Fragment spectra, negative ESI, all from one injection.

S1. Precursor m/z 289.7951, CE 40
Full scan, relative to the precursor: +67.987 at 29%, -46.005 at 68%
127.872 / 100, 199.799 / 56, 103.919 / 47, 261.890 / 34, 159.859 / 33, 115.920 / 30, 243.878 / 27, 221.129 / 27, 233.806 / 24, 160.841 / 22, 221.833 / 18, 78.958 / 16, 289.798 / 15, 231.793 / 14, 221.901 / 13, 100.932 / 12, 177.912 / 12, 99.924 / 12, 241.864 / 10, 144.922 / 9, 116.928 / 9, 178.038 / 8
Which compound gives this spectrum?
Reads as inorganic or metal-containing ion. RT 1.3 min.

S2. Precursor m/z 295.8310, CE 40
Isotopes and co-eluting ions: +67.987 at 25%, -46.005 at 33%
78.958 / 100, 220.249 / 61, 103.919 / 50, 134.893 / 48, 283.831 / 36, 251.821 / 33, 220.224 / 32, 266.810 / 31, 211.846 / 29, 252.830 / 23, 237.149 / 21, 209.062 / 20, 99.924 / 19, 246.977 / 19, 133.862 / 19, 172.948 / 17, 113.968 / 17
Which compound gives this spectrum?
Reads as inorganic or metal-containing ion. RT 1.3 min.

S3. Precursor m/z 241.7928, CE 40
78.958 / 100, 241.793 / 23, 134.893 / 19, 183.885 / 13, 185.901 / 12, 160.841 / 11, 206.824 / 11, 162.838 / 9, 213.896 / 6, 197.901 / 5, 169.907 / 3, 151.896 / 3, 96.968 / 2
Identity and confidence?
Reads as inorganic or metal-containing ion. The spectrum may be mixed. RT 1.3 min.

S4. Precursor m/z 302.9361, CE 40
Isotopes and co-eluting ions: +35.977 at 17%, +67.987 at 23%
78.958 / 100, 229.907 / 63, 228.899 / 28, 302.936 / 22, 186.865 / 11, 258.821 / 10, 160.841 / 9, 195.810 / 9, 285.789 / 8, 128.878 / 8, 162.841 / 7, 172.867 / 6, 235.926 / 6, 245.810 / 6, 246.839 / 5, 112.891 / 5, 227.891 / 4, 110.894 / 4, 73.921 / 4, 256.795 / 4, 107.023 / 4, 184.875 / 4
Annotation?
Reads as inorganic or metal-containing ion. RT 1.3 min.

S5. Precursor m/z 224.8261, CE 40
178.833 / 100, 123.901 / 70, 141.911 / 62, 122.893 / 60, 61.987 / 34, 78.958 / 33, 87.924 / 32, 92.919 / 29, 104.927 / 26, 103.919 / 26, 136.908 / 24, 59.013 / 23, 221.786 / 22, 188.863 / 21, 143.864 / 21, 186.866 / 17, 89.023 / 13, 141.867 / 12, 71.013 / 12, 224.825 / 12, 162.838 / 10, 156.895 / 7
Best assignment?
Reads as inorganic or metal-containing ion. The spectrum may be mixed. RT 1.3 min.

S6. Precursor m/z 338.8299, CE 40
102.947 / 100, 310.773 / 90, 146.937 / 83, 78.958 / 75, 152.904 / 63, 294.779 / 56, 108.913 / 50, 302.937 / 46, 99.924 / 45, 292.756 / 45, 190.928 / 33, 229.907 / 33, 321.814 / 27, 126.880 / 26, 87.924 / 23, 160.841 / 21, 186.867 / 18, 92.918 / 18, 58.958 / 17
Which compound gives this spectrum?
Reads as inorganic or metal-containing ion. The spectrum may be mixed. RT 1.3 min.

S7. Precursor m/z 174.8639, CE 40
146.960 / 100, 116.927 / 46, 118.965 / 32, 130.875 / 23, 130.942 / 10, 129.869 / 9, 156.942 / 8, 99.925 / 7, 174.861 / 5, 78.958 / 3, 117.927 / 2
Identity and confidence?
Reads as inorganic or metal-containing ion. The spectrum may be mixed. RT 1.3 min.

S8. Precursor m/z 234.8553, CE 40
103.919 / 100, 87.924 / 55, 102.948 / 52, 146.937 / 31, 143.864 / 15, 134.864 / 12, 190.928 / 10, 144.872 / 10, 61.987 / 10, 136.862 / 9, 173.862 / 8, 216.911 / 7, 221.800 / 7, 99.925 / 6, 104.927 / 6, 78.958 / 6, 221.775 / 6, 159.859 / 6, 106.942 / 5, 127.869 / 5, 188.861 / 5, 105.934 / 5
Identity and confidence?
Reads as inorganic or metal-containing ion. The spectrum may be mixed. RT 1.3 min.

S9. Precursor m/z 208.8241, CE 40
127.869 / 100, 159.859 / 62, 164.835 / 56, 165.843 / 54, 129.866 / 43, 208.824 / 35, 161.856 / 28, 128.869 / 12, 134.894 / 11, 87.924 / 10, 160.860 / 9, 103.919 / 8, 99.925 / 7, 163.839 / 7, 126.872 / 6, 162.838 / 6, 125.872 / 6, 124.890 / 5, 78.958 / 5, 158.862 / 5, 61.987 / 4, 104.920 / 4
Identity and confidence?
Reads as inorganic or metal-containing ion. The spectrum may be mixed. RT 1.3 min.

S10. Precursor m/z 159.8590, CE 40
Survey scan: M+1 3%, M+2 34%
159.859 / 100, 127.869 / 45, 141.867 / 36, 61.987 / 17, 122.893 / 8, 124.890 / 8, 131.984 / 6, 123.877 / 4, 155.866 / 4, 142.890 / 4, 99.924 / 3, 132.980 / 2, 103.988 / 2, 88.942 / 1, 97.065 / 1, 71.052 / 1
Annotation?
Reads as inorganic or metal-containing ion. RT 1.4 min.

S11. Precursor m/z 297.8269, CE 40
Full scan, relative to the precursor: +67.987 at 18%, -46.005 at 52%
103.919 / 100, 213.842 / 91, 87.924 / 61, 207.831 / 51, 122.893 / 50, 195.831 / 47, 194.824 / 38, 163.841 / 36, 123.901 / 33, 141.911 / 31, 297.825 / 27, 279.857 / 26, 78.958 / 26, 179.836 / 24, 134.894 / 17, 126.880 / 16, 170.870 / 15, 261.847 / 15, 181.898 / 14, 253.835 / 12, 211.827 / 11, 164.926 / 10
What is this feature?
Reads as inorganic or metal-containing ion. RT 1.3 min.

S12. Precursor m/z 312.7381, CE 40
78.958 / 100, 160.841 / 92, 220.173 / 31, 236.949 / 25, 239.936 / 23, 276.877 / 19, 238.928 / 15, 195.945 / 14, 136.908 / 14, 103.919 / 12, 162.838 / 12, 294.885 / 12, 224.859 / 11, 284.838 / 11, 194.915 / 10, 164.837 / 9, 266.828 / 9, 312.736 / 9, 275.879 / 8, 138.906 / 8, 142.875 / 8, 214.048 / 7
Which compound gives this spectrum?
Reads as inorganic or metal-containing ion. The spectrum may be mixed. RT 1.3 min.

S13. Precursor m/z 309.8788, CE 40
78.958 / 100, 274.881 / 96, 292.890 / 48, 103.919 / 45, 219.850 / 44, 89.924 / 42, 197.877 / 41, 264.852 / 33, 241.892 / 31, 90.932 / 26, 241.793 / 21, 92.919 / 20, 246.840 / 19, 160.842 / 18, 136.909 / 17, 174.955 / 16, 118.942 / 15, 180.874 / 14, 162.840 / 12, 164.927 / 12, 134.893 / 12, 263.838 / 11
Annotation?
Reads as inorganic or metal-containing ion. The spectrum may be mixed. RT 1.3 min.

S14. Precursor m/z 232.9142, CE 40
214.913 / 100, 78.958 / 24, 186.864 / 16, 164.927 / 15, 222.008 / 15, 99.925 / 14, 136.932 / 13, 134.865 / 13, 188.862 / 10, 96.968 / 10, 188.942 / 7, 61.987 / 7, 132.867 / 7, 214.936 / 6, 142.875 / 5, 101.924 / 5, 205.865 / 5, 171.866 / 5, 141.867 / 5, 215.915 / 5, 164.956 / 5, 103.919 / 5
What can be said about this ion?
Reads as inorganic or metal-containing ion. The spectrum may be mixed. RT 1.3 min.

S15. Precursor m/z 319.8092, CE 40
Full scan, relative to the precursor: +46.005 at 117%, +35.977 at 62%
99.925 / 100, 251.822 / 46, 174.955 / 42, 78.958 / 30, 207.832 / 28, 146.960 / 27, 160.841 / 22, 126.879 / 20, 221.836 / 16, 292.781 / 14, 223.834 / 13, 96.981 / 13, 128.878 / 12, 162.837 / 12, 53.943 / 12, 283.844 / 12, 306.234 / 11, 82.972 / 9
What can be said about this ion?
Reads as inorganic or metal-containing ion. RT 1.3 min.

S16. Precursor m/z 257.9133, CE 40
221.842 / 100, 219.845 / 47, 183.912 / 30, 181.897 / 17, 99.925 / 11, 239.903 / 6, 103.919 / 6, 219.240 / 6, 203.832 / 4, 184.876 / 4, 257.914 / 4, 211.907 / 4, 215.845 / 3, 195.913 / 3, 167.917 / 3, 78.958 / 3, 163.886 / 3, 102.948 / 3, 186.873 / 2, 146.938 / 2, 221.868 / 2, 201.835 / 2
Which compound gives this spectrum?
Reads as inorganic or metal-containing ion. The spectrum may be mixed. RT 1.3 min.

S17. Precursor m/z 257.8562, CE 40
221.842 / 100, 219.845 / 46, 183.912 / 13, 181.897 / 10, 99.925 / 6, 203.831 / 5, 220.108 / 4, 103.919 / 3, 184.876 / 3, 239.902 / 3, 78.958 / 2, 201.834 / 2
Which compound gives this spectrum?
Reads as inorganic or metal-containing ion. The spectrum may be mixed. RT 1.3 min.

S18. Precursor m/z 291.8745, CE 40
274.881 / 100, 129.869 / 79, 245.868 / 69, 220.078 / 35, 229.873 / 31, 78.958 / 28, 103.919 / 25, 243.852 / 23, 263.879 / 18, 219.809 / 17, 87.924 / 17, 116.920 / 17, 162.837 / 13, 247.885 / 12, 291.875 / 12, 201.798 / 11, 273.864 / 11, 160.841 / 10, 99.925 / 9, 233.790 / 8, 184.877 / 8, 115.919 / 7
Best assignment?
Reads as inorganic or metal-containing ion. The spectrum may be mixed. RT 1.3 min.

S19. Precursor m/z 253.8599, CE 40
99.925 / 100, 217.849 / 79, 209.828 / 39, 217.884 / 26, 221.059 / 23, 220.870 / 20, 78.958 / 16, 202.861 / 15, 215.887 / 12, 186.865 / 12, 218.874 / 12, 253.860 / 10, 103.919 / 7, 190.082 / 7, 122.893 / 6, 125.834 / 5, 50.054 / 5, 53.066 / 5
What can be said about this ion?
Reads as inorganic or metal-containing ion. The spectrum may be mixed. RT 1.3 min.

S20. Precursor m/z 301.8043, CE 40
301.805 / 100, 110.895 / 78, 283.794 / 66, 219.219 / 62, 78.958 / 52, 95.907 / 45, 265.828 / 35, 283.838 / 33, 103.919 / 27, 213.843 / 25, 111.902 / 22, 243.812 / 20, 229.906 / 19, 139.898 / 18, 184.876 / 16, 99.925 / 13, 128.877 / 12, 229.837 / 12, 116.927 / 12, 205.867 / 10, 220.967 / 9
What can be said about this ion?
Reads as inorganic or metal-containing ion. The spectrum may be mixed. RT 1.3 min.

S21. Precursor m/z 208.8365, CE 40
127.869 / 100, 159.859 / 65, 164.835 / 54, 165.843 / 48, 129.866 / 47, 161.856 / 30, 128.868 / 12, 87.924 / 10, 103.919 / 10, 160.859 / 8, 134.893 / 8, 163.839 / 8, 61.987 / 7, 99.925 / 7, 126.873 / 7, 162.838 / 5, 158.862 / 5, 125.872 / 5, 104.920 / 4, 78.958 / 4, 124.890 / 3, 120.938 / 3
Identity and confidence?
Reads as inorganic or metal-containing ion. The spectrum may be mixed. RT 1.4 min.

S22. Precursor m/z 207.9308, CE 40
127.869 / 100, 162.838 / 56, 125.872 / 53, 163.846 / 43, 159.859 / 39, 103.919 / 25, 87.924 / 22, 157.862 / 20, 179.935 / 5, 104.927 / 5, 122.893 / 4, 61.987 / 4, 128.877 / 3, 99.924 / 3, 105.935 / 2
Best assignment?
Reads as inorganic or metal-containing ion. The spectrum may be mixed. RT 1.3 min.

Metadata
Sample origin: Edwardsiella tarda
Mass spectrometer: Agilent 6470A
Medium: M9 minimal medium
Material: Bacterial cells
Treatment: exogenous L-arginine
Strain: ATCC 15947
Time: 5 h
Run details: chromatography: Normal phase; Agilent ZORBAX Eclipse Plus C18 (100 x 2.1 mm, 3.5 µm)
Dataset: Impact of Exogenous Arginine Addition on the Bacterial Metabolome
